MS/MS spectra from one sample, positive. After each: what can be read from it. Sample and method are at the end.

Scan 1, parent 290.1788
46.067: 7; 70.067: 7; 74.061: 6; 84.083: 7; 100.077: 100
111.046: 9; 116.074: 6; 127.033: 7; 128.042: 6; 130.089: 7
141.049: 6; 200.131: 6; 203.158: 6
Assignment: Small ions: 111.046 C6H7O2+, 84.083 C5H10N+, 74.061 C3H8NO+, 70.067 C4H8N+. Formula candidates: C14H28NO3S+ (50% of fragment height). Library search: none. Observed at 6.2 min.

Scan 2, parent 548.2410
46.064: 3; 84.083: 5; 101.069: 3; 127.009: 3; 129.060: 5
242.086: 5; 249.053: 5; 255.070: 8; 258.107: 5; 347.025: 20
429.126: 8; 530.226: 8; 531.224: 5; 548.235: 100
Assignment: Neutral losses: NH3 to 531.224. Small ions: 84.083 C5H10N+, 46.064 C2H8N+. Possible markers: 84.083 (lysine or pipecolate immonium). No formula scored well. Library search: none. Observed at 6.2 min.

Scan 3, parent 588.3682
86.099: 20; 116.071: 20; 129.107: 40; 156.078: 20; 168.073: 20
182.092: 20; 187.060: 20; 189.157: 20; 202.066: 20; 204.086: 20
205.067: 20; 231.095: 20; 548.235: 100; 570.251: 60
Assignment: Small ions: 116.071 C5H10NO2+, 86.099 C5H12N+. Possible markers: 86.099 (leucine or isoleucine immonium). No formula scored well. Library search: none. Observed at 6.2 min.

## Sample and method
Species: Haliotis discus hannai
Acquired on: ABI Sciex 5600 TripleTOF
Material: hepatopancreas
Method: positive ion mode, HILIC
Treatment: 31 °C acute heat for 3 hours
Acclimation: 30 °C for 62 days
This injection: chromatography: HILIC; Acquity UPLC BEH Amide (100 x 2.1mm, 1.7µm); heat exposure: group H exposure to 31°C for 3hours
Study: Metabolomics Adaptation of Juvenile Pacific Abalone Haliotis discus hannai to Heat Stress
